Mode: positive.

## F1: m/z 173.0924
[56.0500,21](C3H6N+)  [60.0812,25](C3H10N+)  [70.0656,55](C4H8N+)  [72.0811,34](C4H10N+)  [86.0966,25](C5H12N+)  [88.0759,59](C4H10NO+)  [100.0758,13](C5H10NO+)  [100.1119,16]  [112.0758,42](C6H10NO+)  [113.0714,28](C5H9N2O+)  [114.0552,20](C5H8NO2+)  [114.0916,18](C6H12NO+)  [117.1024,20](C5H13N2O+)  [126.0916,13]  [127.0763,12]  [128.0710,100](C6H10NO2+)  [128.1074,18]  [129.1024,17](C6H13N2O+)  [130.0865,30](C6H12NO2+)  [154.0864,19]  [155.1266,49]  [156.1019,20]
-> Likely formula C7H12N2O3 ([M+H]+, ion C7H13N2O3+). It comes off at 0.9 min.

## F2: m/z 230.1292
[70.0654,48](C4H8N+)  [84.0809,35](C5H10N+)  [86.0965,39](C5H12N+)  [96.0809,18](C6H10N+)  [97.0652,25](C6H9O+)  [109.0650,40](C7H9O+)  [109.0761,23](C6H9N2+)  [111.0807,19](C7H11O+)  [115.0754,33]  [120.0808,17](C8H10N+)  [123.0808,37]  [127.0867,26](C6H11N2O+)  [137.0967,17](C9H13O+)  [145.0762,36](C9H9N2+)  [145.1346,25]  [155.0705,21]  [169.0861,30]  [187.1236,24](C12H15N2+)  [203.1185,57](C12H15N2O+)  [208.9557,21]  [213.1022,23](C13H13N2O+)  [215.1178,100]
-> Ion formula probably C13H16N3O+. It comes off at 2.0 min.

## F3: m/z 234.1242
[70.0654,13](C4H8N+)  [84.0810,9](C5H10N+)  [94.0653,20](C6H8N+)  [97.0649,20](C6H9O+)  [99.0444,9](C5H7O2+)  [108.0446,100](C6H6NO+)  [111.0807,19](C7H11O+)  [120.0811,33](C8H10N+)  [137.0711,9](C7H9N2O+)  [139.0756,13](C8H11O2+)  [153.0662,10](C7H9N2O2+)  [153.0910,11](C9H13O2+)  [165.0661,32](C8H9N2O2+)  [171.1019,10]  [187.0868,27](C11H11N2O+)  [189.1026,10](C11H13N2O+)  [199.0966,14]  [202.0868,12]  [216.1391,14]  [217.1062,13]  [218.1546,8]  [234.1237,30](C12H16N3O2+ (precursor))
-> Ion formula probably C12H16N3O2+. It comes off at 2.8 min.

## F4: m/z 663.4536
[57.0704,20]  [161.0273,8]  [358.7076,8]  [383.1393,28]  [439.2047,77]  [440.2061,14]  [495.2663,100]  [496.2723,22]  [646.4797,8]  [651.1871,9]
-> Fragments with one fitting formula: 57.0704 C4H9+. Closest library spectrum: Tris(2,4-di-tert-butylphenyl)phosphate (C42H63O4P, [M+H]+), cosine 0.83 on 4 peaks; too weak to name it. It comes off at 9.5 min.

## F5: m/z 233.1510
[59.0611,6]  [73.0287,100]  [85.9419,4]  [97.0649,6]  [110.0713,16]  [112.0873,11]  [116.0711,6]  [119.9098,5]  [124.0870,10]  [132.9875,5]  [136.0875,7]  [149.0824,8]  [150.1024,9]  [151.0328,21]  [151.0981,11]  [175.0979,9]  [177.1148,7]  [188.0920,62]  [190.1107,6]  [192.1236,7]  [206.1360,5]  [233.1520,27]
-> Ion formula C11H17N6+; adduct and structure open. Another ion of the same compound would help confirm this. It comes off at 10.9 min.

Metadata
Species: Homo sapiens
Mass spectrometer: Q Exactive
Preparation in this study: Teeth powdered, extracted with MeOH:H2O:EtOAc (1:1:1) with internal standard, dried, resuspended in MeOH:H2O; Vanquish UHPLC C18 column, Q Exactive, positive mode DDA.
Treatment: peroxymonosulfate bleaching
Method: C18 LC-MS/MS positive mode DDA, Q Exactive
Material: tooth crown (enamel and dentin)
Title: phase 3 300 human teeth samples
Keywords: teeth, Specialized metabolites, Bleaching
